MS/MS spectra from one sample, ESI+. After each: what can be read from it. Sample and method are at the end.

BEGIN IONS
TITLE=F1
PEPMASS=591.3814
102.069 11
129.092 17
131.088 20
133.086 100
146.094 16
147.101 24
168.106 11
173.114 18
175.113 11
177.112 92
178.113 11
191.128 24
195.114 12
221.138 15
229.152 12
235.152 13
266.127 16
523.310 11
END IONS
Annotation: By mass alone: 147.101 C7H15O3+, 133.086 C6H13O3+. RT = 416 s

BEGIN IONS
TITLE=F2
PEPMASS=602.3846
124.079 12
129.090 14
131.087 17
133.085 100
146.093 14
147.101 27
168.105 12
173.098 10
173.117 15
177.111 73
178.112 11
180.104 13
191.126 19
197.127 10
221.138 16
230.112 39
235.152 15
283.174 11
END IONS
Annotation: By mass alone: 173.117 C9H17O3+, 147.101 C7H15O3+, 133.085 C6H13O3+, 129.090 C7H13O2+. RT = 417 s

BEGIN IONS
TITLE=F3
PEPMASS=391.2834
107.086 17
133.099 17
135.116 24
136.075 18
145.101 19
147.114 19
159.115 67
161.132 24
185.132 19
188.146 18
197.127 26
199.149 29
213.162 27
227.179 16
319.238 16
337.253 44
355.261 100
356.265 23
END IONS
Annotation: Ion formula C24H39O4+; adduct and structure open. This scan alone may not settle the call. RT = 418 s

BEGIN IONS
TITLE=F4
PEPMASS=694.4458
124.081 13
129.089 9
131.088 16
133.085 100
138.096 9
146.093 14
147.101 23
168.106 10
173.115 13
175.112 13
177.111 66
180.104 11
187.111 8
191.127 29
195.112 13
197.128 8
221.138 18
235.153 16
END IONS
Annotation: By mass alone: 147.101 C7H15O3+, 133.085 C6H13O3+. RT = 420 s

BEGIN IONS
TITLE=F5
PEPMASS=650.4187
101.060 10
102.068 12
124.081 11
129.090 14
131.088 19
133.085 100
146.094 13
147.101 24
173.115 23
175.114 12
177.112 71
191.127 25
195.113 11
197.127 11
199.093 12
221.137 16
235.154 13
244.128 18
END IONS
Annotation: By mass alone: 147.101 C7H15O3+, 133.085 C6H13O3+. RT = 421 s

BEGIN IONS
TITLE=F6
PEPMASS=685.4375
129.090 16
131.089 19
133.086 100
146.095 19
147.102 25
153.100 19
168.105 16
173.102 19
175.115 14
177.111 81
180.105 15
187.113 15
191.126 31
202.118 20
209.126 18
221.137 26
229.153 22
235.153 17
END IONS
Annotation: By mass alone: 133.086 C6H13O3+. RT = 422 s

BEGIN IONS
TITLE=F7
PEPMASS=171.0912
102.044 1
103.055 12 C8H7+ (C3H4N2 lost)
104.049 8 C7H6N+ (C4H5N lost)
111.054 1
115.055 4
116.053 2
117.070 2 C9H9+ (C2H2N2 lost)
118.066 1
130.066 7
134.062 1
142.069 1
143.070 3
144.081 12 C10H10N+ (HCN lost)
145.083 3
155.064 3
156.067 3
169.076 3
171.091 100 precursor
END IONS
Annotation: Ion formula C11H11N2+; adduct and structure open. This scan alone may not settle the call. RT = 423 s

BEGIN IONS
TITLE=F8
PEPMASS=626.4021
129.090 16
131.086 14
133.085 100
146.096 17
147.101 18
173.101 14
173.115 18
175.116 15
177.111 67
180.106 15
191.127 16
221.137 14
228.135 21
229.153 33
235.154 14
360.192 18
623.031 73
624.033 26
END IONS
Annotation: By mass alone: 147.101 C7H15O3+, 146.096 C10H12N+, 133.085 C6H13O3+. RT = 425 s

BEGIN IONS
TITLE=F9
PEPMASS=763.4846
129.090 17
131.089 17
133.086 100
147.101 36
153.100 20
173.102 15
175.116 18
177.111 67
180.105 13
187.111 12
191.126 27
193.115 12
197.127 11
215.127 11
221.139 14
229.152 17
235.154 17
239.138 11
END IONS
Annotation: By mass alone: 147.101 C7H15O3+, 133.086 C6H13O3+. RT = 427 s

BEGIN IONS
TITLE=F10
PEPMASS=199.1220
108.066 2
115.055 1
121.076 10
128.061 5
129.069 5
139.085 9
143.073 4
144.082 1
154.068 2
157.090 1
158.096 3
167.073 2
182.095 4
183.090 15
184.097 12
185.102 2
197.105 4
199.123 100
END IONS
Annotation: Ion formula C13H15N2+; adduct and structure open. This scan alone may not settle the call. RT = 427 s

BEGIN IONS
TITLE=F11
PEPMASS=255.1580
95.087 13
107.085 22 C8H11+ (C6H12O4 lost)
109.101 45 C8H13+ (C6H10O4 lost)
111.079 20 C7H11O+ (C7H12O3 lost)
121.100 21 C9H13+ (C5H10O4 lost)
125.097 34
135.079 28 C9H11O+ (C5H12O3 lost)
135.119 14
137.094 27
139.076 47
149.132 41 C11H17+ (C3H6O4 lost)
151.146 44
153.090 14 C9H13O2+ (C5H10O2 lost)
167.142 38 C11H19O+ (C3H4O3 lost)
177.125 16
191.142 13 C13H19O+ (CH2O2 + H2O lost)
195.137 100 C12H19O2+ (C2H4O2 lost)
196.141 22
END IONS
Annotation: Likely formula C14H22O4 ([M+H]+, ion C14H23O4+). RT = 428 s

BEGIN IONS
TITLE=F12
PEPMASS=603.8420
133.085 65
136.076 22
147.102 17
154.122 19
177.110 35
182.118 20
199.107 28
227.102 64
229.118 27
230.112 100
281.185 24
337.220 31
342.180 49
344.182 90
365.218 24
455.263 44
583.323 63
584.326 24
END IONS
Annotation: By mass alone: 147.102 C7H15O3+, 136.076 C8H10NO+. RT = 428 s

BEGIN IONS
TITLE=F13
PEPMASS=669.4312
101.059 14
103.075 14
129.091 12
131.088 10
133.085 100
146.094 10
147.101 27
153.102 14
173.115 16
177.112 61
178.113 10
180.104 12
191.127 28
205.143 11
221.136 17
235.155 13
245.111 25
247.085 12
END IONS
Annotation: By mass alone: 153.102 C8H13N2O+, 147.101 C7H15O3+, 133.085 C6H13O3+, 129.091 C7H13O2+, 103.075 C5H11O2+. RT = 431 s

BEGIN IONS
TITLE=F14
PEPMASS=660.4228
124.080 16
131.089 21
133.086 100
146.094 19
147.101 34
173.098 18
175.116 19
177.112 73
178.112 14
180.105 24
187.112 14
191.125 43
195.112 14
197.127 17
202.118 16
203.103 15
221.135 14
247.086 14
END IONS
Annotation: By mass alone: 147.101 C7H15O3+, 133.086 C6H13O3+. RT = 431 s

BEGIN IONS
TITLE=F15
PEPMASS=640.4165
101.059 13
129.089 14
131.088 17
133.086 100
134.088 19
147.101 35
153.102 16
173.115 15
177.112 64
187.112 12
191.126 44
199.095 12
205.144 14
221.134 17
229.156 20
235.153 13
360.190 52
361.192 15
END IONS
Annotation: By mass alone: 153.102 C8H13N2O+, 147.101 C7H15O3+, 101.059 C5H9O2+. RT = 433 s

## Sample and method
Organism or sample type: Cutibacterium acnes
Acquired on: maXis
Study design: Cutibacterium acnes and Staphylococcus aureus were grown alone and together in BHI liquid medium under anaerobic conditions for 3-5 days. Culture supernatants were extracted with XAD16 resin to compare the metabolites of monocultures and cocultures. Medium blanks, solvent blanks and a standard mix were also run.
Medium: BHI liquid medium
Method: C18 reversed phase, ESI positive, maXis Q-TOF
Treatment: monoculture
Material: culture supernatant XAD16 extract
Strain: KPA171202
Setting: anaerobic culture
Dataset: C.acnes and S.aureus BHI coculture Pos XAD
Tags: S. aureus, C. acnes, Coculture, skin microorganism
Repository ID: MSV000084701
